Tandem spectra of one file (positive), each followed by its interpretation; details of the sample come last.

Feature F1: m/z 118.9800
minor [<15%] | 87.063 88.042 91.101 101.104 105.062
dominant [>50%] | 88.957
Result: Likely inorganic or metal-containing ion. This scan alone may not settle the call. RT = 8.7 min

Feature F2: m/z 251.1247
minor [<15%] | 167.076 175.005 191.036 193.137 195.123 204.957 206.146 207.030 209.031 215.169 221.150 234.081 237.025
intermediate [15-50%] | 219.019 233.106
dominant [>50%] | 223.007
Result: Best ion formula, uncertain: C12H20NaO4+. Another ion of the same compound would help confirm this. Some main peaks are unassigned, so the spectrum may be mixed. RT = 8.7 min

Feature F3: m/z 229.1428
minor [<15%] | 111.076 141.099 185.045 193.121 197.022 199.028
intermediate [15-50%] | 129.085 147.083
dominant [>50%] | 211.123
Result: Best ion formula, uncertain: C12H21O4+. This scan alone may not settle the call. Some main peaks are unassigned, so the spectrum may be mixed. RT = 8.7 min

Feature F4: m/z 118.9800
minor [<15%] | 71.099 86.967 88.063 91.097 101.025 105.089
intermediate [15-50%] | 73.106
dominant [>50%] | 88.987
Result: Likely inorganic or metal-containing ion. This scan alone may not settle the call. RT = 8.7 min

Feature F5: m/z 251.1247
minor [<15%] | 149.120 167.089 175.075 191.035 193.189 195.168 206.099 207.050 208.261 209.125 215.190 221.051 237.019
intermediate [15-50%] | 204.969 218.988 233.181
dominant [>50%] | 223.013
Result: Best ion formula, uncertain: C12H20NaO4+. Another ion of the same compound would help confirm this. Some main peaks are unassigned, so the spectrum may be mixed. RT = 8.7 min

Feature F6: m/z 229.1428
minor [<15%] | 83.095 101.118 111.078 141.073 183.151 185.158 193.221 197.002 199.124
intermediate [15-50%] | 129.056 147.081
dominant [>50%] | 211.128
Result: Likely formula C12H20O4 ([M+H]+, ion C12H21O4+). Some main peaks are unassigned, so the spectrum may be mixed. RT = 8.7 min

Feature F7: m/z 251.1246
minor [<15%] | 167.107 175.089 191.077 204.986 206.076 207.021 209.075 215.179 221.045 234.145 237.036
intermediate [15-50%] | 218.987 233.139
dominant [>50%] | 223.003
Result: Best ion formula, uncertain: C12H20NaO4+. Another ion of the same compound would help confirm this. Some main peaks are unassigned, so the spectrum may be mixed. RT = 8.7 min

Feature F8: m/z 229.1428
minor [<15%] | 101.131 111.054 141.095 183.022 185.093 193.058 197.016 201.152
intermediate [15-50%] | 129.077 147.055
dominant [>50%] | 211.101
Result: Best ion formula, uncertain: C12H21O4+. This scan alone may not settle the call. Some main peaks are unassigned, so the spectrum may be mixed. RT = 9.0 min

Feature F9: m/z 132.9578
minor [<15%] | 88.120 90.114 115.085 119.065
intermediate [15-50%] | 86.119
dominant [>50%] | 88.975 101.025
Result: Likely inorganic or metal-containing ion. This scan alone may not settle the call. RT = 9.0 min

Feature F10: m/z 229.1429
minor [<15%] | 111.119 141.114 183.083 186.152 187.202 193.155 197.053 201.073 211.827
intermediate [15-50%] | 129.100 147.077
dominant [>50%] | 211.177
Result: Best ion formula, uncertain: C12H21O4+. This scan alone may not settle the call. Some main peaks are unassigned, so the spectrum may be mixed. RT = 9.1 min

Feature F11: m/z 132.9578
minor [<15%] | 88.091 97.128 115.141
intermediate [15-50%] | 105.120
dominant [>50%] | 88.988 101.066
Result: Likely inorganic or metal-containing ion. This scan alone may not settle the call. RT = 9.1 min

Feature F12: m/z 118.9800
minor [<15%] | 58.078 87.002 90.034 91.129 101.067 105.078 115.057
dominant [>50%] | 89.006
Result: Likely inorganic or metal-containing ion. This scan alone may not settle the call. RT = 9.1 min

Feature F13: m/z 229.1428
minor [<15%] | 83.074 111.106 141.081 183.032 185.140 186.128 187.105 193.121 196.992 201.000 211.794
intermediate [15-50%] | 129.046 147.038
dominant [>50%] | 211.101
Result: Best ion formula, uncertain: C12H21O4+. This scan alone may not settle the call. Some main peaks are unassigned, so the spectrum may be mixed. RT = 9.1 min

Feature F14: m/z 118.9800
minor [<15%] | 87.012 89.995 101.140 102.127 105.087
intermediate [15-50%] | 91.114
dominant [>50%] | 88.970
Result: Likely inorganic or metal-containing ion. This scan alone may not settle the call. RT = 9.1 min

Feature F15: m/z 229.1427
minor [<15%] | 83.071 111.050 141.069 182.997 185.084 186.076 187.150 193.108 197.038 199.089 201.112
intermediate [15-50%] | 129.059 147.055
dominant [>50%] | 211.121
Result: The ion is C12H21O4+. This scan alone may not settle the call. Some main peaks are unassigned, so the spectrum may be mixed. RT = 9.1 min

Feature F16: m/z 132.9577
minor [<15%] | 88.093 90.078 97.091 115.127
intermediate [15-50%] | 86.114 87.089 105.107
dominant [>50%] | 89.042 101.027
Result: Likely inorganic or metal-containing ion. This scan alone may not settle the call. RT = 9.1 min

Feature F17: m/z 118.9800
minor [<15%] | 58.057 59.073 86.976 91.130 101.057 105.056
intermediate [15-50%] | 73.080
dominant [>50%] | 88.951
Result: Likely inorganic or metal-containing ion. This scan alone may not settle the call. RT = 9.1 min

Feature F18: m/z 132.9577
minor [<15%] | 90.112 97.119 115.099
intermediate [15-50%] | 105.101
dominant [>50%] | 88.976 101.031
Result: Likely inorganic or metal-containing ion. This scan alone may not settle the call. RT = 9.1 min

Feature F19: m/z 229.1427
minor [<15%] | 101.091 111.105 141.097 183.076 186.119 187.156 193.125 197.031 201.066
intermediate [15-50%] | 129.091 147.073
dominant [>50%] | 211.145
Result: Best ion formula, uncertain: C12H21O4+. This scan alone may not settle the call. Some main peaks are unassigned, so the spectrum may be mixed. RT = 9.1 min

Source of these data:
Source: Homo sapiens
Instrument: LTQ Orbitrap Velos (Thermo Scientific)
Material: maternal plasma
Title: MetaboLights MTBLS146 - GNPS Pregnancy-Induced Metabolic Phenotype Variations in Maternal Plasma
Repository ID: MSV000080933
